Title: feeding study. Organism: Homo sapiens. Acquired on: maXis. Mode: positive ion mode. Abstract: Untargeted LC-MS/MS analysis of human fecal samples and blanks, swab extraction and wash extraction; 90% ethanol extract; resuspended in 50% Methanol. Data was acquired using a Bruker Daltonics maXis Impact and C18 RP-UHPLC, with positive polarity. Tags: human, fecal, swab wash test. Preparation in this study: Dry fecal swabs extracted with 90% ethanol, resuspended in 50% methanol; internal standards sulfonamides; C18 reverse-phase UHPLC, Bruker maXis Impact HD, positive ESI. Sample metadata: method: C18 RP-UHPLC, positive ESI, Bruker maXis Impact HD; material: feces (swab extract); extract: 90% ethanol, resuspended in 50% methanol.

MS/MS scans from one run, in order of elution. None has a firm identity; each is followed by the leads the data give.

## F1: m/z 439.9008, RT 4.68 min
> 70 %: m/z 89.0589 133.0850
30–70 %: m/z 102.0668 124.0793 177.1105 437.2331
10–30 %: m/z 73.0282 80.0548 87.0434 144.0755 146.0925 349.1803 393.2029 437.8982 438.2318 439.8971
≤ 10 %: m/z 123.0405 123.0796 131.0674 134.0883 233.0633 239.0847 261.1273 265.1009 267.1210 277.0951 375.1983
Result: Small ions: 89.0589 C4H9O2+, 87.0434 C4H7O2+, 73.0282 C3H5O2+. Possible markers: 89.0589 (polyethylene glycol unit). No confident formula. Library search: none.

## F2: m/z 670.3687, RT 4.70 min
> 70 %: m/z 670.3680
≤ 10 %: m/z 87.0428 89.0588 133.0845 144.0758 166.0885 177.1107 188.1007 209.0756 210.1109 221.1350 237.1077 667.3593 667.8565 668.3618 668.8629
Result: Small ions: 89.0588 C4H9O2+, 87.0428 C4H7O2+. Possible markers: 89.0588 (polyethylene glycol unit). No confident formula. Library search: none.

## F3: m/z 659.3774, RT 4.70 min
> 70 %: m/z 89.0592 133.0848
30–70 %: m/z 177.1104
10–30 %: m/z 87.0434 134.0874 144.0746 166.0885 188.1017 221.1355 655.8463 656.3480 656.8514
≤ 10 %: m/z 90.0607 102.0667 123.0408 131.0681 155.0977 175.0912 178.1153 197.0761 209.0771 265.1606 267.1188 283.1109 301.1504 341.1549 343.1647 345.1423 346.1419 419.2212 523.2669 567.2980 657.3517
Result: Small ions: 144.0746 C5H10N3O2+, 89.0592 C4H9O2+, 87.0434 C4H7O2+. Possible markers: 89.0592 (polyethylene glycol unit). No confident formula. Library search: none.

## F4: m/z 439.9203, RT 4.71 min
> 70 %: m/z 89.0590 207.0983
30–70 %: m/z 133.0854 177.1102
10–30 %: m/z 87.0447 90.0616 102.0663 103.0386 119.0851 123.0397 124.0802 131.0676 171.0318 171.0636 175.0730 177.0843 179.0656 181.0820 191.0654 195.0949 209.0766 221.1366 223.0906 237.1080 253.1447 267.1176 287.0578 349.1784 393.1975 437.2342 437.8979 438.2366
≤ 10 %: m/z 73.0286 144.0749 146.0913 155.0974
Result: Small ions: 89.0590 C4H9O2+, 87.0447 C4H7O2+, 73.0286 C3H5O2+. Possible markers: 89.0590 (polyethylene glycol unit). No confident formula. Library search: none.

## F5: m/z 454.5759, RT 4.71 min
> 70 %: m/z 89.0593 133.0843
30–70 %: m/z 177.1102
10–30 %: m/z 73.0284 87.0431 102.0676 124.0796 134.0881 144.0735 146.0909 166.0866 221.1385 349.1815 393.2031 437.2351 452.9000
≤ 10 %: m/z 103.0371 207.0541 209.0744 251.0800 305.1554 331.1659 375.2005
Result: Small ions: 103.0371 C4H7O3+, 89.0593 C4H9O2+, 87.0431 C4H7O2+, 73.0284 C3H5O2+. Possible markers: 89.0593 (polyethylene glycol unit). No confident formula. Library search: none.

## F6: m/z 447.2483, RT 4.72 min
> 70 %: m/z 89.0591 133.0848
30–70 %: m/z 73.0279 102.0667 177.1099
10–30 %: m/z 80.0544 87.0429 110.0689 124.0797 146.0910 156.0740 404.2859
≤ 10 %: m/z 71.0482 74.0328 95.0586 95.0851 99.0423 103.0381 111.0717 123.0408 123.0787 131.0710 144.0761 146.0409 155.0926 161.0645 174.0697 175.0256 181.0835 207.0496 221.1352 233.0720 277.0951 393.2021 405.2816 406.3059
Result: Small ions: 103.0381 C4H7O3+, 89.0591 C4H9O2+, 87.0429 C4H7O2+, 73.0279 C3H5O2+. Possible markers: 89.0591 (polyethylene glycol unit). No confident formula. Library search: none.

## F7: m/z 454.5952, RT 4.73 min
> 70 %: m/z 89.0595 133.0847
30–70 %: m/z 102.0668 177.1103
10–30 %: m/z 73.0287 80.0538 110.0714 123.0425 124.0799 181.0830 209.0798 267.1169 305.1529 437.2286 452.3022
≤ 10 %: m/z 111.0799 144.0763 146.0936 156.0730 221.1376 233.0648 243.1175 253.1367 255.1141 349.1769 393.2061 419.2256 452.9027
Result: Small ions: 89.0595 C4H9O2+, 73.0287 C3H5O2+. Possible markers: 89.0595 (polyethylene glycol unit). No confident formula. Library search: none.

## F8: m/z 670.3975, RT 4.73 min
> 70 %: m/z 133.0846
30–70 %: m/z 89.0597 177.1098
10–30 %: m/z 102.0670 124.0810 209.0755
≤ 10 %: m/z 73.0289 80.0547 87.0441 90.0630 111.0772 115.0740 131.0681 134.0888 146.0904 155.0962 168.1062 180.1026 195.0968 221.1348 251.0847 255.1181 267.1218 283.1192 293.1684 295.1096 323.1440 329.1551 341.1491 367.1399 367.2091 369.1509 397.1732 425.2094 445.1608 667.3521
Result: Small ions: 89.0597 C4H9O2+, 87.0441 C4H7O2+, 73.0289 C3H5O2+. Possible markers: 89.0597 (polyethylene glycol unit). No confident formula. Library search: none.

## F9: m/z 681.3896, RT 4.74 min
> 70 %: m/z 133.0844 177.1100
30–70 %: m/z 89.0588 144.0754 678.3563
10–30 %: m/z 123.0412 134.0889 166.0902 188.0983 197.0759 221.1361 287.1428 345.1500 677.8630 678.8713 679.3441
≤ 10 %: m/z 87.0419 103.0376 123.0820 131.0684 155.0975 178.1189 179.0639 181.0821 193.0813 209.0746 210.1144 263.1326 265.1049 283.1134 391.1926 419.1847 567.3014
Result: Small ions: 103.0376 C4H7O3+, 89.0588 C4H9O2+, 87.0419 C4H7O2+. Possible markers: 89.0588 (polyethylene glycol unit). No confident formula. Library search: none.

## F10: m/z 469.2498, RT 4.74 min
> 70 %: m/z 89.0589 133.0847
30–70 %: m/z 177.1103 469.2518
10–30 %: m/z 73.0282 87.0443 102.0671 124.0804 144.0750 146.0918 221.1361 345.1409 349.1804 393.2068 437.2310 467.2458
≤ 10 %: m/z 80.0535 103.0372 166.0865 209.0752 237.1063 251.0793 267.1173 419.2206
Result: Small ions: 103.0372 C4H7O3+, 89.0589 C4H9O2+, 87.0443 C4H7O2+, 73.0282 C3H5O2+. Possible markers: 89.0589 (polyethylene glycol unit). No confident formula. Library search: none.

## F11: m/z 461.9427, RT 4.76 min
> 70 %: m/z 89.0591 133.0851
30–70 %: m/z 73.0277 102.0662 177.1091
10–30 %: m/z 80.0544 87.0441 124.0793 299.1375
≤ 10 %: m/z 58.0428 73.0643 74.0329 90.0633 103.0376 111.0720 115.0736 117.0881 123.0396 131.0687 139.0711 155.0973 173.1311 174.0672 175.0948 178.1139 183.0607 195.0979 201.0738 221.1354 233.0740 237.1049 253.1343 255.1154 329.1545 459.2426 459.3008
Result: Small ions: 103.0376 C4H7O3+, 89.0591 C4H9O2+, 87.0441 C4H7O2+, 73.0277 C3H5O2+. Possible markers: 89.0591 (polyethylene glycol unit). No confident formula. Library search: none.

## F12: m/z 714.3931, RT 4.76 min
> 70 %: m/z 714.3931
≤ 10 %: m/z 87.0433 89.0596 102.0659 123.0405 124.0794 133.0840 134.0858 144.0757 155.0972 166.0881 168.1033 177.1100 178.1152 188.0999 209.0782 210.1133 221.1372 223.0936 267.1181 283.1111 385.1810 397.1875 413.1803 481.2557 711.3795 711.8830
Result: Small ions: 89.0596 C4H9O2+, 87.0433 C4H7O2+. Possible markers: 89.0596 (polyethylene glycol unit). No confident formula. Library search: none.

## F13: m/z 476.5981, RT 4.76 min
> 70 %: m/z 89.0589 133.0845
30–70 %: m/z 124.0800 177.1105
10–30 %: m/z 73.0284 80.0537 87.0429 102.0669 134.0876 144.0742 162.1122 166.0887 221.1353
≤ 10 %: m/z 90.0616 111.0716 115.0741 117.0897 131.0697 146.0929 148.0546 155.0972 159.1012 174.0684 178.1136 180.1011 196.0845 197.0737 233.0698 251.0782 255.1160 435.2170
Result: Small ions: 89.0589 C4H9O2+, 87.0429 C4H7O2+, 73.0284 C3H5O2+. Possible markers: 89.0589 (polyethylene glycol unit). No confident formula. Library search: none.

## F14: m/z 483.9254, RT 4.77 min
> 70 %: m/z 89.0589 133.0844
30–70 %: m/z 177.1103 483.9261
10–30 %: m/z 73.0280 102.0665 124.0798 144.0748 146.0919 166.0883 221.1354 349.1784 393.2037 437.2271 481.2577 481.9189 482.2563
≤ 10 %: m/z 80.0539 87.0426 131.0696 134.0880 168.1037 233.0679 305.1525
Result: Small ions: 89.0589 C4H9O2+, 87.0426 C4H7O2+, 73.0280 C3H5O2+. Possible markers: 89.0589 (polyethylene glycol unit). No confident formula. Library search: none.

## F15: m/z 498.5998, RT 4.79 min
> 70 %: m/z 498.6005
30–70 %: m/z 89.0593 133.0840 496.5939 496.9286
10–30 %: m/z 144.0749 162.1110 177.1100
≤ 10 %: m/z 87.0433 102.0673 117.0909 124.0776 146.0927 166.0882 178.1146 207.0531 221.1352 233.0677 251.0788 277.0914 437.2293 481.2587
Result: Small ions: 89.0593 C4H9O2+, 87.0433 C4H7O2+. Possible markers: 89.0593 (polyethylene glycol unit). No confident formula. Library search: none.

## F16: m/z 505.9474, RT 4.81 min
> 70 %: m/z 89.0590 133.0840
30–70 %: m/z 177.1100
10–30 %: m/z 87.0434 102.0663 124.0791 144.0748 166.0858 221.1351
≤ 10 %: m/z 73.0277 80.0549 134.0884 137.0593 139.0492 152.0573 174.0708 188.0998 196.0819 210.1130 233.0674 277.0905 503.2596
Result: Small ions: 89.0590 C4H9O2+, 87.0434 C4H7O2+, 73.0277 C3H5O2+. Possible markers: 89.0590 (polyethylene glycol unit). No confident formula. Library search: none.
